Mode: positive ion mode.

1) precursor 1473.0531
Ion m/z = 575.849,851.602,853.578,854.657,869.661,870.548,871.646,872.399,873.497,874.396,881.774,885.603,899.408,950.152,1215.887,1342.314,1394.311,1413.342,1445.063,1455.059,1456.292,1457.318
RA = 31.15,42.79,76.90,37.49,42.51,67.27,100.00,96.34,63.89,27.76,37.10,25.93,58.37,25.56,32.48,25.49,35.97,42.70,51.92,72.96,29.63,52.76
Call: Ion formula probably C81H152NO17P2+. Some main peaks are unassigned, so the spectrum may be mixed. Eluted at 68.0 min.

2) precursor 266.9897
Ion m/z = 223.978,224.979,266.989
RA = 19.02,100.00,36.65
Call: Reads as inorganic or metal-containing ion. Estimated probability 0.80. Eluted at 68.4 min.

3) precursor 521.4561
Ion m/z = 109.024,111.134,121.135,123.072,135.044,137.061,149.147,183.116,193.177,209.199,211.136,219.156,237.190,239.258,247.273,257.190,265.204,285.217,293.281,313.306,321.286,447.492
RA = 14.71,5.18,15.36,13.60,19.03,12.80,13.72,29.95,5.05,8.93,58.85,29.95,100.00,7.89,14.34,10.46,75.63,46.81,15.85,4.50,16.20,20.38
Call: Composition C33H61O4+; not identified further. This scan alone may not settle the call. Eluted at 69.0 min.

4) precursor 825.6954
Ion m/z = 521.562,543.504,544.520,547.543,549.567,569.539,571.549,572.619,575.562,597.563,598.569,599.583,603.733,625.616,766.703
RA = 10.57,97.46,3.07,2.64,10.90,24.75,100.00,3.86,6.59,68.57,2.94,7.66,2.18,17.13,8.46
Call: Composition C51H94NaO6+; not identified further. This scan alone may not settle the call. Eluted at 69.0 min.

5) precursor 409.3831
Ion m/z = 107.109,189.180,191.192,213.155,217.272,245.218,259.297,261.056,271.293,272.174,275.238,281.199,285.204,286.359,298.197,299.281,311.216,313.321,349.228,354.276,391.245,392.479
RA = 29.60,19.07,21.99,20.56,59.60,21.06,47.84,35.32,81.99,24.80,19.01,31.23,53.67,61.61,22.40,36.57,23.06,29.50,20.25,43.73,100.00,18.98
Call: Composition C30H49+; not identified further. This scan alone may not settle the call. Some main peaks are unassigned, so the spectrum may be mixed. Eluted at 69.4 min.

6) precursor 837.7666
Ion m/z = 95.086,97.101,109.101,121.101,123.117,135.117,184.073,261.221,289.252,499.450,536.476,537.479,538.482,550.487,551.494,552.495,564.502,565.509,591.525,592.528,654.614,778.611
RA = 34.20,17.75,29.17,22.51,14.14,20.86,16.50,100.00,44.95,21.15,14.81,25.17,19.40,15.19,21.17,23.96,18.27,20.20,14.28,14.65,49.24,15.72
assignment = C7H11+,C7H13+,C8H13+,C9H13+,C9H15+,C10H15+,C9H12O4+•,C18H29O+,C20H33O+,-,-,-,C33H64NO4+,-,-,-,-,-,-,C37H70NO4+,-,-
Call: Ion formula probably C51H101N2O6+. Another ion of the same compound would help confirm this. Estimated probability 0.65. Eluted at 69.5 min.

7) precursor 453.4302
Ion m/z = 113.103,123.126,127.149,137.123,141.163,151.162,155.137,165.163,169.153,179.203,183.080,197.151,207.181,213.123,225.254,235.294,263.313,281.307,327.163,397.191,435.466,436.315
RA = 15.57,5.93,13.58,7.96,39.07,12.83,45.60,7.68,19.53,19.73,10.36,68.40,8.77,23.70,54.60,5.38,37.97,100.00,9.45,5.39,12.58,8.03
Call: Small ions: 165.163 C12H21+, 141.163 C10H21+, 127.149 C9H19+. Eluted at 69.6 min.

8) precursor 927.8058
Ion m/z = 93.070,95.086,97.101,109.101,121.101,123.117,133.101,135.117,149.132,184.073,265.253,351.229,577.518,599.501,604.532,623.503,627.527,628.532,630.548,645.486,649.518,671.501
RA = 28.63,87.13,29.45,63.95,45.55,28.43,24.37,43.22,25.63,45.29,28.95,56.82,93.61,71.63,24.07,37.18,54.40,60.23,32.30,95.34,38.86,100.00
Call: Small ions: 149.132 C11H17+, 135.117 C10H15+, 133.101 C10H13+, 123.117 C9H15+, 121.101 C9H13+, 109.101 C8H13+, 97.101 C7H13+, 95.086 C7H11+, 93.070 C7H9+. Eluted at 69.7 min.

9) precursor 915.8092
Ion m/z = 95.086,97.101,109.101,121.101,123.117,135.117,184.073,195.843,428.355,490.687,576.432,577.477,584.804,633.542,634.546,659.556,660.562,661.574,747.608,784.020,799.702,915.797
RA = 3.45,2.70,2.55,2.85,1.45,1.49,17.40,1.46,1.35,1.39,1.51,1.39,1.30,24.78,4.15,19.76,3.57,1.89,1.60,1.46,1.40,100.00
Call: Small ions: 135.117 C10H15+, 123.117 C9H15+, 121.101 C9H13+, 109.101 C8H13+, 97.101 C7H13+, 95.086 C7H11+. Eluted at 69.8 min.

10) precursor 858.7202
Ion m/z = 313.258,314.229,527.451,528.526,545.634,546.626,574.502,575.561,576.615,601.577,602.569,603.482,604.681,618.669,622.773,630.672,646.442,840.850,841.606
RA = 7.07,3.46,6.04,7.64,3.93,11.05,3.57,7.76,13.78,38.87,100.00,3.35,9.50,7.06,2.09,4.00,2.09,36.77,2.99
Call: Ion formula probably C50H99NO7P+. What was isolated is the M+2 isotope of that ion. Eluted at 70.2 min.

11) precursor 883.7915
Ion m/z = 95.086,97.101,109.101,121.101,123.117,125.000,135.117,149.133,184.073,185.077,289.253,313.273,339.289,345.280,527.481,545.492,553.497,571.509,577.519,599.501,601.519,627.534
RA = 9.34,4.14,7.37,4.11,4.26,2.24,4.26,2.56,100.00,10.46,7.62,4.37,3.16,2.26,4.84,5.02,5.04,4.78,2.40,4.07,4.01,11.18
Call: Small ions: 109.101 C8H13+, 95.086 C7H11+. Eluted at 70.3 min.

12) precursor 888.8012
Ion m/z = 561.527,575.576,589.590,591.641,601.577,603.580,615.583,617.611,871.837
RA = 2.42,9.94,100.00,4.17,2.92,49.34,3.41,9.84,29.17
assignment = -,C39H75O2+,C40H77O2+,C41H83O+,-,-,-,-,-
Call: Ion formula probably C56H106NO6+. Eluted at 70.4 min.

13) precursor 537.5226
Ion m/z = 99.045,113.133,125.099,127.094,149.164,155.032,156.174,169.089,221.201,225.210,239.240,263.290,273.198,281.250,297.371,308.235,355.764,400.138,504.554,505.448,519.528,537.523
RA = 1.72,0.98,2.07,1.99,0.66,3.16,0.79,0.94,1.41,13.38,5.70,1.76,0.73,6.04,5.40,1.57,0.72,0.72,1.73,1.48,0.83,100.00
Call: Small ions: 156.174 C10H22N+, 99.045 C5H7O2+. Eluted at 70.4 min.

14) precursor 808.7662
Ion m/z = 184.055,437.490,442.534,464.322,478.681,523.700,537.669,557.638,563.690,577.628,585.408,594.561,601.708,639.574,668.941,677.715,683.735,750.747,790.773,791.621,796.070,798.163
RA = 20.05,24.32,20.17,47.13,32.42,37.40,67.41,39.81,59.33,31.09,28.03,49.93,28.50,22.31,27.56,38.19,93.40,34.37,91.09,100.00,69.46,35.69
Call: Ion formula probably C51H100NO5+. What was isolated is the M+2 isotope of that ion. Eluted at 70.5 min.

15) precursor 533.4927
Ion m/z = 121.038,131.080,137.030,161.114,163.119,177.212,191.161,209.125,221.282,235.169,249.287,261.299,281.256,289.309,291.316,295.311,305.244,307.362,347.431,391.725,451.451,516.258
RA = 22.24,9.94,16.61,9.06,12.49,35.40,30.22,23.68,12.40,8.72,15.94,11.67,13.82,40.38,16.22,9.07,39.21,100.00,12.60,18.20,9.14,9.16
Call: Ion formula probably C35H65O3+. This scan alone may not settle the call. Some main peaks are unassigned, so the spectrum may be mixed. Eluted at 70.5 min.

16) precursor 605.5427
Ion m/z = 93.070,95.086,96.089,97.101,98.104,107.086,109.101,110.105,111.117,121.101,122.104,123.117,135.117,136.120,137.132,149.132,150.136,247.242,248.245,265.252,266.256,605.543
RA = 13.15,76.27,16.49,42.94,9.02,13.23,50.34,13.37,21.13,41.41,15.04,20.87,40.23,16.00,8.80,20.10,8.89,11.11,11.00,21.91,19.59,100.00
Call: Ion formula probably C39H71O4+. What was isolated is the M+2 isotope of that ion. Estimated probability 0.54. Eluted at 70.8 min.

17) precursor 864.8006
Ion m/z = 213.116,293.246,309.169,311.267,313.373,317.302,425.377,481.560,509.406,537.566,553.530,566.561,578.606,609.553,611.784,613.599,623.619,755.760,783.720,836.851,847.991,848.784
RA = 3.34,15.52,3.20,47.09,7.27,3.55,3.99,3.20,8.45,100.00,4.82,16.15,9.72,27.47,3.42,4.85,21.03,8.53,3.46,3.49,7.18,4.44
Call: Ion formula probably C54H106NO6+. Eluted at 70.9 min.

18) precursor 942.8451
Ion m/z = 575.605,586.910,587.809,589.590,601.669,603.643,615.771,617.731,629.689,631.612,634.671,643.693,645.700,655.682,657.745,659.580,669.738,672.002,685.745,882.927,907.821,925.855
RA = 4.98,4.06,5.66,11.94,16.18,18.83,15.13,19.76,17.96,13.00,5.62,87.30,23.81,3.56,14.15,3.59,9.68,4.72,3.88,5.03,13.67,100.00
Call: Composition C60H112NO6+; not identified further. This scan alone may not settle the call. Eluted at 71.3 min.

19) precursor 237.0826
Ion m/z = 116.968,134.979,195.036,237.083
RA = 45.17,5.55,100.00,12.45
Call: Likely calcium adduct ion: CaC8H21O3S+. Estimated probability 0.93. Eluted at 71.5 min.

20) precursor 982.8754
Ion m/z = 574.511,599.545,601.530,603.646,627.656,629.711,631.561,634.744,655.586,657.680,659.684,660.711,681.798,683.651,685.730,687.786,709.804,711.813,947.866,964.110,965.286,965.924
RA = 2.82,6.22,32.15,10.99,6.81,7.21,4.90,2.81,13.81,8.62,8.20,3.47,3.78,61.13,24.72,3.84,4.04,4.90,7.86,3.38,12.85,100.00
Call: Ion formula probably C63H116NO6+. This scan alone may not settle the call. Eluted at 71.6 min.

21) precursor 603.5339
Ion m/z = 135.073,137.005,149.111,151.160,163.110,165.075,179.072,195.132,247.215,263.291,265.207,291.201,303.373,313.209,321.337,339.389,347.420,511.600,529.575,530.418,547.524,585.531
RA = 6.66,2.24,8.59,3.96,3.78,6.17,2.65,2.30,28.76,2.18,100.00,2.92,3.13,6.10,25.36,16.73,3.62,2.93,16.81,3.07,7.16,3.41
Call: Composition C39H71O4+; not identified further. This scan alone may not settle the call. Eluted at 72.0 min.

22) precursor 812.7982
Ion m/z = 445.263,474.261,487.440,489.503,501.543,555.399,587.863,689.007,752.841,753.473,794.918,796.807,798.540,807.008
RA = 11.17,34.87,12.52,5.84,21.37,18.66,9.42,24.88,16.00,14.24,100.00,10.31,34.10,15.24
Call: Ion formula probably C51H104NO5+. What was isolated is the M+2 isotope of that ion. Eluted at 72.0 min.

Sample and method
Species: Homo sapiens
Mass spectrometer: LTQ Orbitrap Velos
Strain: Calu-3
Method: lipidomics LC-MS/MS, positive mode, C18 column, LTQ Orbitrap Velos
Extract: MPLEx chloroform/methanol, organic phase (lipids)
Time: 48 h
Treatment: mock infection
Material: cultured lung cells, lipid extract
Title: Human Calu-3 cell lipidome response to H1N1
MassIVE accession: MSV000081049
